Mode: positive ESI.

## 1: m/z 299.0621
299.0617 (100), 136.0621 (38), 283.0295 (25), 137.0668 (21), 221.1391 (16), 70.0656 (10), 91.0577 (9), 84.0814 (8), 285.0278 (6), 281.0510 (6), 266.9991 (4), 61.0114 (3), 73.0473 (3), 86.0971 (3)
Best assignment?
Neutral losses: H2O to 281.0510. Low-mass fragments fit 136.0621 C5H6N5+, 86.0971 C5H12N+, 84.0814 C5H10N+, 70.0656 C4H8N+. Possible markers: 136.0621 (protonated adenine), 84.0814 (lysine or pipecolate immonium), 70.0656 (proline immonium). tR 0.6 min.

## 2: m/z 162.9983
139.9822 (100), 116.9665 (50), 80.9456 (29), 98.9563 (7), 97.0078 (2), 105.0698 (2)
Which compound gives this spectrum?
Reads as inorganic or metal-containing ion. Confidence 0.80. tR 0.8 min.

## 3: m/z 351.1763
267.1343 (100, C13H19N2O4+ (loss of CH8O4)), 86.0971 (51, C5H12N+), 86.0607 (48, C4H8NO+), 221.1291 (30, C12H17N2O2+), 84.0814 (27, C5H10N+), 189.1239 (26, C8H17N2O3+), 231.1339 (26, C10H19N2O4+), 72.0815 (24, C4H10N+), 132.1023 (21, C6H14NO2+), 164.1073 (20, C10H14NO+), 143.1183 (17, C7H15N2O+), 108.0449 (15, C6H6NO+), 221.1785 (14), 70.0657 (13, C4H8N+)
What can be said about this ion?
Likely formula C14H26N2O8 ([M+H]+, ion C14H27N2O8+). Likely class: Carboxylic acids and derivatives. This scan alone may not settle the call. Confidence 0.92. tR 0.4 min.

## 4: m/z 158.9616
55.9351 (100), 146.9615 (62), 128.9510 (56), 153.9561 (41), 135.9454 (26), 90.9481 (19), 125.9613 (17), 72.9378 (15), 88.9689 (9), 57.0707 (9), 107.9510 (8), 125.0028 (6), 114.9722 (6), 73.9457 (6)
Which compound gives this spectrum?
Reads as inorganic or metal-containing ion. Confidence 0.80. tR 0.9 min.

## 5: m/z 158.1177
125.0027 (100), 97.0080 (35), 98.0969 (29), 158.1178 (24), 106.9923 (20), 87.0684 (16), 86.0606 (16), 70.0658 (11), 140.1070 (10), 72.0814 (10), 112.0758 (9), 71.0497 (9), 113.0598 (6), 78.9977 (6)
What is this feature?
Likely formula C8H15NO2 ([M+H]+, ion C8H16NO2+). tR 0.6 min.

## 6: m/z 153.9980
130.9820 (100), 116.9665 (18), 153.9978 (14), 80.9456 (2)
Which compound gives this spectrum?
Reads as inorganic or metal-containing ion. Confidence 0.80. tR 0.7 min.

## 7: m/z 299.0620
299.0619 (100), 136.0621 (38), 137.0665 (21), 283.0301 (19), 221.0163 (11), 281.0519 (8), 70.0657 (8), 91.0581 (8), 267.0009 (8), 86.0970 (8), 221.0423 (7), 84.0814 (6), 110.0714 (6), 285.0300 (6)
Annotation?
Neutral losses: H2O to 281.0519, C6H6 to 221.0163. Low-mass fragments fit 136.0621 C5H6N5+, 110.0714 C5H8N3+, 86.0970 C5H12N+, 84.0814 C5H10N+, 70.0657 C4H8N+. Possible markers: 136.0621 (protonated adenine), 110.0714 (histidine immonium), 86.0970 (leucine or isoleucine immonium). tR 0.5 min.

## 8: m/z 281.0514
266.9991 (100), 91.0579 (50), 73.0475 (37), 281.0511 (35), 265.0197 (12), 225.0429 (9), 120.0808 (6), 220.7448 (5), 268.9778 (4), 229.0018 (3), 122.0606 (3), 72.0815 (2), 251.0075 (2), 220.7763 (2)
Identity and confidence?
Reads as siloxane background ion. Confidence 0.95. tR 0.8 min.

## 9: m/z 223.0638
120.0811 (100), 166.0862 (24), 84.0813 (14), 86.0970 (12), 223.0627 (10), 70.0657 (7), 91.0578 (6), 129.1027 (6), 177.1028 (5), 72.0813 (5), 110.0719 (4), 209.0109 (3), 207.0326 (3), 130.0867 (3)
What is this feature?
Low-mass fragments fit 120.0811 C8H10N+, 84.0813 C5H10N+, 70.0657 C4H8N+. Possible markers: 120.0811 (phenylalanine immonium). tR 0.4 min.

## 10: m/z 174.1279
174.1279 (100, C12H16N+ (precursor)), 132.0808 (23, C9H10N+ (loss of C3H6)), 114.0915 (12), 118.0652 (8, C8H8N+ (loss of C4H8)), 159.1049 (6, C11H13N+•), 128.0704 (5), 70.0659 (4, C4H8N+), 87.0684 (4), 158.0962 (3, C11H12N+ (loss of CH4))
Which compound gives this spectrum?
Tentatively 2,2,4-Trimethyl-1,2-dihydroquinoline, CC1=CC(C)(C)Nc2ccccc21 (C12H15N, [M+H]+). Confidence 0.55. tR 0.6 min.
Chance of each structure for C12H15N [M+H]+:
2,2,4-Trimethyl-1,2-dihydroquinoline, CC1=CC(C)(C)Nc2ccccc21, p=55%
3-propan-2-yl-5,6-dihydroquinoline, CC(C)c1cnc2c(c1)CCC=C2, p=4%
none of these, p=41%

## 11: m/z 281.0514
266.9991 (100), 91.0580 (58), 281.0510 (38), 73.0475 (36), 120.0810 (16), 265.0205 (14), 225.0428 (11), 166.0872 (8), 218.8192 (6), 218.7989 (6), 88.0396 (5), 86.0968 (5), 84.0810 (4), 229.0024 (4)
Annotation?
Reads as siloxane background ion. Confidence 0.95. tR 0.7 min.

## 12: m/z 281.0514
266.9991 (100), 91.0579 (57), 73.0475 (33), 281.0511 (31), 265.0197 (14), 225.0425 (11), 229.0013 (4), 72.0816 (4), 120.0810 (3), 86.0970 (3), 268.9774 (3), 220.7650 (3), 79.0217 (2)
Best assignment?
Reads as siloxane background ion. Confidence 0.95. tR 0.8 min.

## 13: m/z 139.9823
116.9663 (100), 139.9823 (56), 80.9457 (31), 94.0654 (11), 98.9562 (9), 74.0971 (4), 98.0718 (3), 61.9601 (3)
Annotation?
Reads as inorganic or metal-containing ion. Confidence 0.80. tR 0.8 min.

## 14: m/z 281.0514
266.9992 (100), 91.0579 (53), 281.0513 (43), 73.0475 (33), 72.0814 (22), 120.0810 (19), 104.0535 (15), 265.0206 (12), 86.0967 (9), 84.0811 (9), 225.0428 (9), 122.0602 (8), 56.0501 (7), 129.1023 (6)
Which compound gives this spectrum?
Reads as siloxane background ion. Confidence 0.95. tR 0.5 min.

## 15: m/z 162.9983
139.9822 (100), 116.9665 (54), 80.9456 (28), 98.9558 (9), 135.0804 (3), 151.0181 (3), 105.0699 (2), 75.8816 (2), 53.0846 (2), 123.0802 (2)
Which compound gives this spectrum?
Reads as inorganic or metal-containing ion. Confidence 0.80. tR 0.7 min.

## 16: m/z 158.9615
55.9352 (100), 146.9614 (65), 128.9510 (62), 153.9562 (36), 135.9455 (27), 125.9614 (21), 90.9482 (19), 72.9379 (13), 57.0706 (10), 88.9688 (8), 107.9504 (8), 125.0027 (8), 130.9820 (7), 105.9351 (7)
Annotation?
Reads as inorganic or metal-containing ion. Confidence 0.80. tR 0.8 min.

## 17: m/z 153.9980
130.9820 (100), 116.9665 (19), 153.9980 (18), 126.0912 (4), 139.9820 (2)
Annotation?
Reads as inorganic or metal-containing ion. Confidence 0.80. tR 0.8 min.

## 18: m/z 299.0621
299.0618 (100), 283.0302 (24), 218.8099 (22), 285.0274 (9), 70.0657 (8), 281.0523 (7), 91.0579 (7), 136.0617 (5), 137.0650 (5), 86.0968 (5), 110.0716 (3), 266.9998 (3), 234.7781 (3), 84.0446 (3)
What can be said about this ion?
Neutral losses: H2O to 281.0523. Low-mass fragments fit 136.0617 C5H6N5+, 110.0716 C5H8N3+, 86.0968 C5H12N+, 84.0446 C4H6NO+, 70.0657 C4H8N+. Possible markers: 136.0617 (protonated adenine), 86.0968 (leucine or isoleucine immonium), 70.0657 (proline immonium). tR 0.8 min.

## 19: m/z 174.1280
174.1278 (100, C12H16N+ (precursor)), 132.0808 (25, C9H10N+ (loss of C3H6)), 114.0916 (10), 118.0653 (7, C8H8N+ (loss of C4H8)), 73.0291 (5), 145.0888 (4, C10H11N+•), 159.1039 (3, C11H13N+•), 128.1073 (3), 88.0219 (3)
What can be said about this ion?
Tentatively 2,2,4-Trimethyl-1,2-dihydroquinoline, CC1=CC(C)(C)Nc2ccccc21 (C12H15N, [M+H]+). Confidence 0.55. tR 0.7 min.
Chance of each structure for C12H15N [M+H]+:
2,2,4-Trimethyl-1,2-dihydroquinoline, CC1=CC(C)(C)Nc2ccccc21, p=55%
none of these, p=45%

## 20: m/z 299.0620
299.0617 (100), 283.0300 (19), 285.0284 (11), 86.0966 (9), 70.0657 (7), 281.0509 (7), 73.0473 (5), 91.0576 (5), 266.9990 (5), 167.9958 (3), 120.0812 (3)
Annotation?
Reads as metal adduct ion. Confidence 0.50. tR 0.8 min.

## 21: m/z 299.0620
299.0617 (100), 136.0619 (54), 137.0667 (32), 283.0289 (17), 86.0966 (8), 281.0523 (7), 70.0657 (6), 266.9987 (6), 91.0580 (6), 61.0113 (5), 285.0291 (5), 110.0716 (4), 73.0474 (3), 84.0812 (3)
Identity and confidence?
Neutral losses: H2O to 281.0523. Low-mass fragments fit 136.0619 C5H6N5+, 110.0716 C5H8N3+, 86.0966 C5H12N+, 84.0812 C5H10N+, 70.0657 C4H8N+. Possible markers: 136.0619 (protonated adenine), 86.0966 (leucine or isoleucine immonium). tR 0.7 min.

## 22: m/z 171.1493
89.0715 (100, C3H9N2O+ (loss of C6H10)), 72.0451 (93, C3H6NO+ (loss of C6H13N)), 171.1494 (92, C9H19N2O+ (precursor)), 83.0860 (30, C6H11+ (loss of C3H8N2O)), 72.0815 (13, C4H10N+ (loss of C5H9NO)), 153.0735 (10), 55.0549 (10, C4H7+), 110.0714 (8), 86.0969 (8, C5H12N+ (loss of C4H7NO)), 84.0814 (5, C5H10N+ (loss of C4H9NO)), 84.0449 (4, C4H6NO+ (loss of C5H13N)), 70.0658 (4, C4H8N+), 53.9398 (4), 125.0601 (4)
What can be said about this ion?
Likely formula C9H18N2O ([M+H]+, ion C9H19N2O+). Confidence 0.88. tR 0.4 min.
Chance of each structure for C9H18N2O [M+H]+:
3-Cyclohexyl-1,1-dimethylurea, CN(C)C(=O)NC1CCCCC1, p=27%
none of these, p=73%

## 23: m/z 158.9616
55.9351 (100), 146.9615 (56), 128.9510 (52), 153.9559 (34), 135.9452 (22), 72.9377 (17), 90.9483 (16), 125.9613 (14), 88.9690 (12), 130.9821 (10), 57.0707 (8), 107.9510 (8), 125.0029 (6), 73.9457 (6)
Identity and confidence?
Reads as inorganic or metal-containing ion. Confidence 0.80. tR 0.7 min.

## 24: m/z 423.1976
339.1548 (100, C16H23N2O6+ (loss of CH8O4)), 86.0970 (53, C5H12N+), 164.1073 (45, C10H14NO+), 243.1335 (27, C11H19N2O4+), 192.0652 (27, C10H10NO3+), 97.0289 (26, C5H5O2+), 70.0658 (25, C4H8N+), 321.1447 (24, C16H21N2O5+), 197.1287 (24, C10H17N2O2+), 387.1761 (23, C17H27N2O8+ (loss of 2 H2O)), 84.0449 (22, C4H6NO+), 84.0812 (22, C5H10N+), 210.1125 (22, C11H16NO3+), 369.1669 (20, C17H25N2O7+ (loss of 3 H2O))
Which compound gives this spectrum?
Likely formula C17H30N2O10 ([M+H]+, ion C17H31N2O10+). Confidence 0.87. tR 0.4 min.
Chance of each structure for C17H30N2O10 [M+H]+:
CC(C)CC(NC(=O)C(CCC(=O)O)NCC(=O)C(O)C(O)C(O)CO)C(=O)O (in silico), p=6%
N-Fructosyl isoleucylglutamate, CCC(C)C(NCC1(O)OCC(O)C(O)C1O)C(=O)NC(CCC(=O)O)C(=O)O, p=5%
none of these, p=89%

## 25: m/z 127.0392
127.0389 (100, C6H7O3+ (precursor)), 55.9351 (28), 81.0341 (27, C5H5O+ (loss of CH2O2)), 116.9664 (26), 109.0285 (24, C6H5O2+ (loss of H2O)), 110.0240 (18), 71.0498 (16, C4H7O+ (loss of C2O2)), 99.0446 (14, C5H7O2+ (loss of CO)), 53.0393 (14, C4H5+ (loss of C2H2O3)), 55.0185 (13, C3H3O+ (loss of C3H4O2)), 69.0341 (10, C4H5O+ (loss of C2H2O2)), 109.0393 (8), 57.0341 (6, C3H5O+ (loss of C3H2O2)), 84.0447 (6)
Which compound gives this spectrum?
The ion is C6H7O3+. Confidence 1.00. tR 0.5 min.

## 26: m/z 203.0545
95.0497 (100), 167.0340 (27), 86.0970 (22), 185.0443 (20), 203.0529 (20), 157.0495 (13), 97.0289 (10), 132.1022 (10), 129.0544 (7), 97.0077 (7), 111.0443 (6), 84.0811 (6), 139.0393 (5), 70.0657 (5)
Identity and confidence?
Neutral losses: H2O to 185.0443, 2 H2O to 167.0340, CH2O2 to 157.0495. Low-mass fragments fit 139.0393 C7H7O3+, 111.0443 C6H7O2+, 97.0289 C5H5O2+, 95.0497 C6H7O+. tR 0.5 min.

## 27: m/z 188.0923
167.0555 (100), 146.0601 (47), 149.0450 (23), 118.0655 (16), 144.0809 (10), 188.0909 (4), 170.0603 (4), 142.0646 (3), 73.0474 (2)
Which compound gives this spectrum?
Reads as siloxane background ion. Confidence 0.95. tR 0.7 min.

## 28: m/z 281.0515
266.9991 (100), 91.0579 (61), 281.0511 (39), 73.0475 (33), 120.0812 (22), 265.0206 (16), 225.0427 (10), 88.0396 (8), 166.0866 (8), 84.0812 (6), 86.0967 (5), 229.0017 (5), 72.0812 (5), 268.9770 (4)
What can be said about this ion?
Reads as siloxane background ion. Confidence 0.95. tR 0.6 min.

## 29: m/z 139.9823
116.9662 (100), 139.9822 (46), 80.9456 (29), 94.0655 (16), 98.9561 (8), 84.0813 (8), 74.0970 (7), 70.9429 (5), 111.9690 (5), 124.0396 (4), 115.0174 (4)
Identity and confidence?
Reads as inorganic or metal-containing ion. Confidence 0.80. tR 0.7 min.

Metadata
Organisms in the study include: Botrytis cinerea, Bacillus subtilis
MS platform: Q Exactive HF
Study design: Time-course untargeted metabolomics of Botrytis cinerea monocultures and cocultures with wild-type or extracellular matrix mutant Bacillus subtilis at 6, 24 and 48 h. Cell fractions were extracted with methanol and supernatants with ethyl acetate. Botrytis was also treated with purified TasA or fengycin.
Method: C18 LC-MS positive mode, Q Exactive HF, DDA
Dataset: Botrytis-Bacillus - Interaction
